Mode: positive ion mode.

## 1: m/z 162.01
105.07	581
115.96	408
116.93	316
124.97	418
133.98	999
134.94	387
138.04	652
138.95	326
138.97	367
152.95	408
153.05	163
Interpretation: Likely inorganic or metal-containing ion. Retention time: 3.7 min.

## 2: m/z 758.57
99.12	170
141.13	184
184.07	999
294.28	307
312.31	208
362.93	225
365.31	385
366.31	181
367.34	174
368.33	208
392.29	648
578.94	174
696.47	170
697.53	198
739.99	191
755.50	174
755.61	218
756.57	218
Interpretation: C42H81NO8P+; most likely C42H81NO8P as [M]+. No structure assigned. Retention time: 9.7 min.

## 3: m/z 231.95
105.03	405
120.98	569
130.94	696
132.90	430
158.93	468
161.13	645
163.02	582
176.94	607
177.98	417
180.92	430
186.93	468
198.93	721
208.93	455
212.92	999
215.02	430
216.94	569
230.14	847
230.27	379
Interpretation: Likely inorganic or metal-containing ion. Retention time: 2.0 min.

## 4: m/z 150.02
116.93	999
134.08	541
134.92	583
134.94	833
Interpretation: Likely inorganic or metal-containing ion. Retention time: 14.0 min.

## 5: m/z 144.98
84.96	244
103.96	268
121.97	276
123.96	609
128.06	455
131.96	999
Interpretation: Likely inorganic or metal-containing ion. Retention time: 8.6 min.

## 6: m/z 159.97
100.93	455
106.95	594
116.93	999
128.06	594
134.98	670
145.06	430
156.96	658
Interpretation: Likely inorganic or metal-containing ion. Retention time: 1.1 min.

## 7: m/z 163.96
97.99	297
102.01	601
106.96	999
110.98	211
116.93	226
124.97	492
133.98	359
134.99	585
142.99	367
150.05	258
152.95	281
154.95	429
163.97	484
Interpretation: Likely inorganic or metal-containing ion. Retention time: 3.6 min.

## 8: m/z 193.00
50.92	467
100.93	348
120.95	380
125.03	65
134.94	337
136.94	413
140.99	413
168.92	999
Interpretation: Likely inorganic or metal-containing ion. Retention time: 13.9 min.

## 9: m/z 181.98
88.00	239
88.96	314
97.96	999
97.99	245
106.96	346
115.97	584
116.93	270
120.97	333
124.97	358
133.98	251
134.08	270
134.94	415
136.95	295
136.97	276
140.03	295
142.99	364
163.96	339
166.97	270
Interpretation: Likely inorganic or metal-containing ion. Retention time: 1.4 min.

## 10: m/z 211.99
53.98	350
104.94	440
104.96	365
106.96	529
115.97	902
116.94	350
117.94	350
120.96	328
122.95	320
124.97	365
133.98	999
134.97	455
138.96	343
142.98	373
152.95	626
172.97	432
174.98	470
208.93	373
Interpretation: Likely inorganic or metal-containing ion. Retention time: 1.4 min.

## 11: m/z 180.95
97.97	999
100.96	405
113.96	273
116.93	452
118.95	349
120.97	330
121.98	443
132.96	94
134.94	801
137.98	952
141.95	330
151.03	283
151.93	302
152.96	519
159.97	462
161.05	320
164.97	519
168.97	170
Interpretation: Likely inorganic or metal-containing ion. Retention time: 1.4 min.

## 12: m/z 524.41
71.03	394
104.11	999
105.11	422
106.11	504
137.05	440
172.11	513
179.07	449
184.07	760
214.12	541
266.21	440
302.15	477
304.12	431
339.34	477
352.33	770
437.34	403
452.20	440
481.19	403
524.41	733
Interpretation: Tentative composition C27H59NO6P+. The call may need more than this one scan. Retention time: 7.3 min.

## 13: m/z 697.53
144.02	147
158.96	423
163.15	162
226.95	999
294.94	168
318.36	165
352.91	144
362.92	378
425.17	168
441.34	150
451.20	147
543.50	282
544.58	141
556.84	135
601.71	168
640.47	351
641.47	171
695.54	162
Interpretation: Likely inorganic or metal-containing ion. Retention time: 13.0 min.

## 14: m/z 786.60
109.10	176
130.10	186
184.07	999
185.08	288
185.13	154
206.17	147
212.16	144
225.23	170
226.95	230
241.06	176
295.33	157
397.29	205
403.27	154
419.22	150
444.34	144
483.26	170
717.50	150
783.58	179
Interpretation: Tentative composition C44H85NO8P+. Retention time: 9.2 min.

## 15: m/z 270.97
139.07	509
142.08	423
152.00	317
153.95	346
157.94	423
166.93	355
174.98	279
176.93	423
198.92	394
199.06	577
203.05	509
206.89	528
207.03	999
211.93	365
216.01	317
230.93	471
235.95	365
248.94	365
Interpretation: Likely inorganic or metal-containing ion. Retention time: 2.4 min.

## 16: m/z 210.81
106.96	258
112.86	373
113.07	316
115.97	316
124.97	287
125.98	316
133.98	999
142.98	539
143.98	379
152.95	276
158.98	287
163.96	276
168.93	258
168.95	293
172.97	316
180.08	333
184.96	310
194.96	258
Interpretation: Likely inorganic or metal-containing ion. Retention time: 2.8 min.

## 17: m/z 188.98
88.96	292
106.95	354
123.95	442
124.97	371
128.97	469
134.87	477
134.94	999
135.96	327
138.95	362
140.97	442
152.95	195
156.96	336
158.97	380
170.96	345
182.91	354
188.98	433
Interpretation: Likely inorganic or metal-containing ion. Retention time: 1.8 min.

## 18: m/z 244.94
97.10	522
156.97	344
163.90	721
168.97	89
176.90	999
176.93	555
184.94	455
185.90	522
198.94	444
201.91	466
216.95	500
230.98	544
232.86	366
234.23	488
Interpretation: Likely inorganic or metal-containing ion. Retention time: 2.5 min.

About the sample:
Species named by the depositors: Bryozoan and Tunicates
Mass spectrometer: maXis
Study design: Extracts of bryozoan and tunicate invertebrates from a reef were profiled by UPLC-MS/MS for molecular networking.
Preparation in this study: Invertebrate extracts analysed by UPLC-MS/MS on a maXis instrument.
Method: UPLC-MS/MS, maXis
Material: invertebrate extract (bryozoan or tunicate)
Title: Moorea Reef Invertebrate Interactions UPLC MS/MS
Keywords: SILAC, Yeast
